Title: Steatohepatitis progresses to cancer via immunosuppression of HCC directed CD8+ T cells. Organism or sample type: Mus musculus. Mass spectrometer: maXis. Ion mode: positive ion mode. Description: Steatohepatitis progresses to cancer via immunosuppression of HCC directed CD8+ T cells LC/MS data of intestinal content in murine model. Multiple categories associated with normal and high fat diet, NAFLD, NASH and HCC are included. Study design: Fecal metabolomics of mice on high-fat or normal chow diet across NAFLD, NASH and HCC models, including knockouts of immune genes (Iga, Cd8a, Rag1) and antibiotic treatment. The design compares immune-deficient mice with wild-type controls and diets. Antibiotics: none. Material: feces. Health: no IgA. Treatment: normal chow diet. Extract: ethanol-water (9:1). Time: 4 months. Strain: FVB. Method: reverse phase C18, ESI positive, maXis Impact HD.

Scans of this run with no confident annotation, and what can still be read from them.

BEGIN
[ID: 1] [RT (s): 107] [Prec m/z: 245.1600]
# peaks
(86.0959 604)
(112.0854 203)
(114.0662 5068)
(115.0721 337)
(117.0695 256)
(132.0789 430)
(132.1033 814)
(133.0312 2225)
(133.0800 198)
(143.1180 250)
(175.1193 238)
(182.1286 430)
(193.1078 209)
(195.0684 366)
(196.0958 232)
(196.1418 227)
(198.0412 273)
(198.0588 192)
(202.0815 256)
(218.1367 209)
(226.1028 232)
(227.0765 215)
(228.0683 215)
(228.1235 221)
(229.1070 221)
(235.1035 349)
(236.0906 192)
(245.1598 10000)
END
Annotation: Tentative composition C10H21N4O3+. A better scan would help confirm this. Estimated probability 0.78.
Peaks: 86.0959 C5H12N+; 114.0662 C4H8N3O+; 143.1180 C7H15N2O+; 175.1193 C6H15N4O2+ loss of C4H6O; 182.1286 C9H16N3O+ loss of CH5NO2; 193.1078 C9H13N4O+ loss of CH8O2; 245.1598 C10H21N4O3+ precursor

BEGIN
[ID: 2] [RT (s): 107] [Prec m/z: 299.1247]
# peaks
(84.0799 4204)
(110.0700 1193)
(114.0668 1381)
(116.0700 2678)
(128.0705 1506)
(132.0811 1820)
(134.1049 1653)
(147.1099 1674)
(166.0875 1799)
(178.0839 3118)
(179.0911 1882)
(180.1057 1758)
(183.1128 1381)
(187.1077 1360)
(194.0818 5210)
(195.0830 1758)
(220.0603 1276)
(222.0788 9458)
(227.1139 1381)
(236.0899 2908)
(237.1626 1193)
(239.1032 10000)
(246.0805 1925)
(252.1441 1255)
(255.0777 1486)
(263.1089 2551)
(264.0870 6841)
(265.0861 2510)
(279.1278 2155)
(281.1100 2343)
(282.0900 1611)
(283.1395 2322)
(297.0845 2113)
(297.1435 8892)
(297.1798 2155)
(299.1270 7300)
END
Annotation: Precursor loses H2O + NH3 to 264.0870, C2H4O2 to 239.1032. Low-mass fragments fit 132.0811 C9H10N+, 128.0705 C6H10NO2+, 116.0700 C5H10NO2+.

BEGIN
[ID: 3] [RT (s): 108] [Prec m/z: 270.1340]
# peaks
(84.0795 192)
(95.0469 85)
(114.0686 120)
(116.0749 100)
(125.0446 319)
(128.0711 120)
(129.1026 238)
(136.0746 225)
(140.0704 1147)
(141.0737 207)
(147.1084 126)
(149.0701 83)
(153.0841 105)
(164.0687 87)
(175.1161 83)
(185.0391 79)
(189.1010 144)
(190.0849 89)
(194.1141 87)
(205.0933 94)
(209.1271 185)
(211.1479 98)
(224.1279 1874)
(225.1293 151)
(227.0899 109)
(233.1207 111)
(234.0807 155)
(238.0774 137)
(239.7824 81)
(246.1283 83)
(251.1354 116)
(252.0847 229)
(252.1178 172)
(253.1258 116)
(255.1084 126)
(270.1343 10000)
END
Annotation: Tentative composition C13H20NO5+. Estimated probability 0.63.
Peaks: 125.0446 C3H9O5+; 128.0711 C6H10NO2+; 140.0704 C7H10NO2+; 224.1279 C12H18NO3+ loss of CH2O2; 270.1343 C13H20NO5+ precursor

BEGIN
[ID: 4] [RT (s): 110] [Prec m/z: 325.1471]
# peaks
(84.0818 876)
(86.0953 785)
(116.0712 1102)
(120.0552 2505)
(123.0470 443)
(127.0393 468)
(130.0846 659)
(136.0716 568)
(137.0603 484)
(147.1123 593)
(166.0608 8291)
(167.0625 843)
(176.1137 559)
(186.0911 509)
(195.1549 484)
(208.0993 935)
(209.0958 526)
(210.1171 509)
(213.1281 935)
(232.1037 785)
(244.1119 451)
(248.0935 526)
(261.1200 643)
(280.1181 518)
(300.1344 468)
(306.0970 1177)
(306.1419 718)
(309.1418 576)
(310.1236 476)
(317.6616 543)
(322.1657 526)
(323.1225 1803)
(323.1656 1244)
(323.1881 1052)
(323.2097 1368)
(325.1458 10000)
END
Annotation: Low-mass fragments fit 147.1123 C6H15N2O2+, 137.0603 C8H9O2+, 127.0393 C6H7O3+, 120.0552 C6H6N3+, 116.0712 C5H10NO2+.

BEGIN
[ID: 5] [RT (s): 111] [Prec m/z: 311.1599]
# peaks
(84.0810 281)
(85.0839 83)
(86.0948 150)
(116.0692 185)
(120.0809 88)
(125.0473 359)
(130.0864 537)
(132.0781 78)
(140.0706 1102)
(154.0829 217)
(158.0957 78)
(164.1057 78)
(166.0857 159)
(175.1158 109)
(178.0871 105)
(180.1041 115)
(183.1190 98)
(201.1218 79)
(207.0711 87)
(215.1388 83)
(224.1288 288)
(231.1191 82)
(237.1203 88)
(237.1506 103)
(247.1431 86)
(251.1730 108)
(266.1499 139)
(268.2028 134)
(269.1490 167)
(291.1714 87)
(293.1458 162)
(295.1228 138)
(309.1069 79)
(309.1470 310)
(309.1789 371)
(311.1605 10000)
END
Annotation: Tentative composition C15H23N2O5+. Estimated probability 0.60.
Peaks: 84.0810 C5H10N+; 120.0809 C8H10N+; 125.0473 C6H7NO2+•; 130.0864 C6H12NO2+; 140.0706 C7H10NO2+; 158.0957 C11H12N+; 166.0857 C9H12NO2+; 178.0871 C10H12NO2+; 215.1388 C10H19N2O3+ loss of C5H4O2; 224.1288 C12H18NO3+ loss of C3H5NO2; 247.1431 C14H19N2O2+ loss of CH2O2 + H2O; 269.1490 C13H21N2O4+ loss of C2H2O; 311.1605 C15H23N2O5+ precursor

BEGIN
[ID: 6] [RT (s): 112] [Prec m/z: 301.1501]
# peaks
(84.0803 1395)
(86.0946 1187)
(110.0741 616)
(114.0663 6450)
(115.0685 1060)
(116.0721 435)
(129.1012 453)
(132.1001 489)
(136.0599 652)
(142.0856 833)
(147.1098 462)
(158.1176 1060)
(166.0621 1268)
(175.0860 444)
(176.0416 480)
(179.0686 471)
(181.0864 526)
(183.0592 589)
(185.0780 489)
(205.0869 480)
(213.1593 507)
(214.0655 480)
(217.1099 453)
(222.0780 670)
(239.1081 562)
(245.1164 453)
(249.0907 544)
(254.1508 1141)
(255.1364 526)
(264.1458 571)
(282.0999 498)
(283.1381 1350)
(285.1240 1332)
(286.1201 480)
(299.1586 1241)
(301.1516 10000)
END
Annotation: Candidate ion formulas, none certain: C12H21N4O5+ 0.68. If right, neutral C12H20N4O5, [M+H]+. If C12H21N4O5+: fragments: 213.1593 C11H21N2O2+, 181.0864 C10H13O3+, 175.0860 C10H11N2O+, 158.1176 C8H16NO2+, 142.0856 C7H12NO2+, 136.0599 C4H10NO4+, 114.0663 C4H8N3O+, 84.0803 C5H10N+.

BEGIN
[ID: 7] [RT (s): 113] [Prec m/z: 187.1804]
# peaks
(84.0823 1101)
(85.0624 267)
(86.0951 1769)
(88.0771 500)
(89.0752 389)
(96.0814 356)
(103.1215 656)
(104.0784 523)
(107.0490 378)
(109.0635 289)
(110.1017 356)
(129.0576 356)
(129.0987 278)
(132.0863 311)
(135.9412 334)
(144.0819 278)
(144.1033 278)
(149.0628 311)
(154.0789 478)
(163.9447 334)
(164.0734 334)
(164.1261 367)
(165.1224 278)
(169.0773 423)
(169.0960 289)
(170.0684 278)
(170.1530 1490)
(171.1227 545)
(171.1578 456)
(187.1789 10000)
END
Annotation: Precursor loses NH3 to 170.1530.

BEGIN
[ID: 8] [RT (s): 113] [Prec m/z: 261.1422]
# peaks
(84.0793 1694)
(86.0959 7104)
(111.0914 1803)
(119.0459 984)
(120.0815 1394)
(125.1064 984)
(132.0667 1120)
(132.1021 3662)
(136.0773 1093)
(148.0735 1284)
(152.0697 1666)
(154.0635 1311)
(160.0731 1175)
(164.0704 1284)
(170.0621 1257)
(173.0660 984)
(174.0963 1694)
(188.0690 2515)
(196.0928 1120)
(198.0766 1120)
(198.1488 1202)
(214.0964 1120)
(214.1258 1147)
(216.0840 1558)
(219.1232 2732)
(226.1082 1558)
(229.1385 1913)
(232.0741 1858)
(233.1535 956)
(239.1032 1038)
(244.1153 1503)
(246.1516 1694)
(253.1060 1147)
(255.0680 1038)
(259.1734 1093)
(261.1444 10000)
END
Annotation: Precursor loses NH3 to 244.1153, C2H7N to 216.0840. Low-mass fragments fit 132.1021 C6H14NO2+, 111.0914 C6H11N2+, 86.0959 C5H12N+. Possible markers: 86.0959 (leucine or isoleucine immonium).

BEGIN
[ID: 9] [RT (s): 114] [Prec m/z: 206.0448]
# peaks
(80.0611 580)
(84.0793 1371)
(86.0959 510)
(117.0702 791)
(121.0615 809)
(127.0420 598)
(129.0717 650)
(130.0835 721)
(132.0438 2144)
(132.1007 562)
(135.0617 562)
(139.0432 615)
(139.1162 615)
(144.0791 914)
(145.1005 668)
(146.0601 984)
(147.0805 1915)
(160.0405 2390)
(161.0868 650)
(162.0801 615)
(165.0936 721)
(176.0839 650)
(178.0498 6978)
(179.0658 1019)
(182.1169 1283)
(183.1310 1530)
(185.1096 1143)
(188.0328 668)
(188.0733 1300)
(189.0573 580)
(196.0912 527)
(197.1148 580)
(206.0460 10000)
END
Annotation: Ion C10H8NO4+, likely [M+H]+ of C10H7NO4; structure open.

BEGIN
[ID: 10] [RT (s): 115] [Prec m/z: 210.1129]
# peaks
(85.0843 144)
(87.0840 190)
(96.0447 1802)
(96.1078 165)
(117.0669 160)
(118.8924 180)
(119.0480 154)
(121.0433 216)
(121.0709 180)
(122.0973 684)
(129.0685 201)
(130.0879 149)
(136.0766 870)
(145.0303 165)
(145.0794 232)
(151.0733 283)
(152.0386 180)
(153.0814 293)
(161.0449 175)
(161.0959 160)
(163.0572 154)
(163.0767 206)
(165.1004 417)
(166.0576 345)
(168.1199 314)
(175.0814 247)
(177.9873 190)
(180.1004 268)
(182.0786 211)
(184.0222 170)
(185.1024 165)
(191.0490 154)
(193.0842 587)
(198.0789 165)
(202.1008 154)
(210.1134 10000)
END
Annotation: Ion formula C11H16NO3+; adduct and structure open. A better scan would help confirm this.

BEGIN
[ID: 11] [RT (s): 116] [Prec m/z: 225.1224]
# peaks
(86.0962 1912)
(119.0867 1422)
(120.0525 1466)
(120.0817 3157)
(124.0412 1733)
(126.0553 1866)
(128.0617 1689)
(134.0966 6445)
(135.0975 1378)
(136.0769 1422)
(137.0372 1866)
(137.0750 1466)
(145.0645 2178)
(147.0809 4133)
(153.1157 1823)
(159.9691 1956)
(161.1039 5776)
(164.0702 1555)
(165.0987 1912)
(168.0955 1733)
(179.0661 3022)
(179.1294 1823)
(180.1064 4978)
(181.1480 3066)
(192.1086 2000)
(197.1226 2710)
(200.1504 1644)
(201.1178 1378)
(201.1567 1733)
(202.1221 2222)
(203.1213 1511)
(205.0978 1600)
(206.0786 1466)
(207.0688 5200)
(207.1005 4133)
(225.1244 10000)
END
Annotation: Tentative composition C11H17N2O3+. A better scan would help confirm this.

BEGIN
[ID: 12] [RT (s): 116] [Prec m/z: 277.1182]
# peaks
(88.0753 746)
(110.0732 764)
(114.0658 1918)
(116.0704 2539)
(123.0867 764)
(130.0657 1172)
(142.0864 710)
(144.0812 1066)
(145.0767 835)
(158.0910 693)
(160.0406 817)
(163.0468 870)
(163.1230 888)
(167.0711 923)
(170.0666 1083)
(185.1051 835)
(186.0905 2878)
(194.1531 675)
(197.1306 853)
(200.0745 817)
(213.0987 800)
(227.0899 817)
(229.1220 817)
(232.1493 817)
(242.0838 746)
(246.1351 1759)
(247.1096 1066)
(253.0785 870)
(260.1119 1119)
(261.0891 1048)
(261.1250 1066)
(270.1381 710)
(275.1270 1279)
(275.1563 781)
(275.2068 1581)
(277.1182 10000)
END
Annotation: Tentative composition C14H17N2O4+.

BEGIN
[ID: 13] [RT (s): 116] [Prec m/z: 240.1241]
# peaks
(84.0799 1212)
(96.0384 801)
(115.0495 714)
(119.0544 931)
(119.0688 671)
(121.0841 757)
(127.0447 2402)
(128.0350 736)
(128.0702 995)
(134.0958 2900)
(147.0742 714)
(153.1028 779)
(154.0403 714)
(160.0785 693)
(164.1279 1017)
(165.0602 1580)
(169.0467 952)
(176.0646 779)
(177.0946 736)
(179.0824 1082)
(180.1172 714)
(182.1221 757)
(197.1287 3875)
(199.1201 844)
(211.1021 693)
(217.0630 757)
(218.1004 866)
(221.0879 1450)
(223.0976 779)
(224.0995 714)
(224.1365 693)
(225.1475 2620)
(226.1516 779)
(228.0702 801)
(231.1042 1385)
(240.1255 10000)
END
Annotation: Precursor loses NH3 to 223.0976. Low-mass fragments fit 164.1279 C7H18NO3+, 134.0958 C9H12N+.

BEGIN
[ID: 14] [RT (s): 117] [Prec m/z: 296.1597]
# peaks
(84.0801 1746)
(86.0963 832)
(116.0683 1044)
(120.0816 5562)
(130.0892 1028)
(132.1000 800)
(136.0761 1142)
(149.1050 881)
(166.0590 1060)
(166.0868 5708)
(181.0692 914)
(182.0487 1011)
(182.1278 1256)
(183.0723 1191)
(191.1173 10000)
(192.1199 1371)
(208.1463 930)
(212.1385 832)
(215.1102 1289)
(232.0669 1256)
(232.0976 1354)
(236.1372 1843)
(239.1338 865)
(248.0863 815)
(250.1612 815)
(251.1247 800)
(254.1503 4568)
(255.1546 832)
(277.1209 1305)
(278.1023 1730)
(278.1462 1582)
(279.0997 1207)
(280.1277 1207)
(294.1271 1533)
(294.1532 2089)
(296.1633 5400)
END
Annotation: Precursor loses C2H2O to 254.1503. Low-mass fragments fit 166.0868 C9H12NO2+, 136.0761 C8H10NO+, 86.0963 C5H12N+, 84.0801 C5H10N+. Possible markers: 84.0801 (lysine or pipecolate immonium).

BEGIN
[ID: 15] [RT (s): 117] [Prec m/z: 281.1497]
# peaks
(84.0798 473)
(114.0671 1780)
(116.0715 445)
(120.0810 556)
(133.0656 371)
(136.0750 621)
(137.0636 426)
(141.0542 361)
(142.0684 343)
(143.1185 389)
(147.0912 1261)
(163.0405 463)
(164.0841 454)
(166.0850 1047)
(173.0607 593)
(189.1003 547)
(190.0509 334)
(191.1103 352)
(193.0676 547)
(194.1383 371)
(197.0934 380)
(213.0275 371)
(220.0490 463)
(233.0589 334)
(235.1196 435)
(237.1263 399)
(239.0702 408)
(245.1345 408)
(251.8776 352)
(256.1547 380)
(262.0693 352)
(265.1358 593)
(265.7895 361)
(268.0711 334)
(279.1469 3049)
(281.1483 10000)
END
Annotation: Ion formula C14H21N2O4+; adduct and structure open. A better scan would help confirm this.

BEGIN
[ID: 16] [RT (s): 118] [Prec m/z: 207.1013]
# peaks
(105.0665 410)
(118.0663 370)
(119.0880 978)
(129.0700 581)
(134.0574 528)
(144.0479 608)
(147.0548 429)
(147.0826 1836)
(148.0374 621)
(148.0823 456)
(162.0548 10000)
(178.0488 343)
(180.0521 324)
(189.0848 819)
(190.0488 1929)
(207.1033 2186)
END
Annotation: Tentative composition C12H15O3+. A better scan would help confirm this. Much of the strong signal is not assigned to this ion.
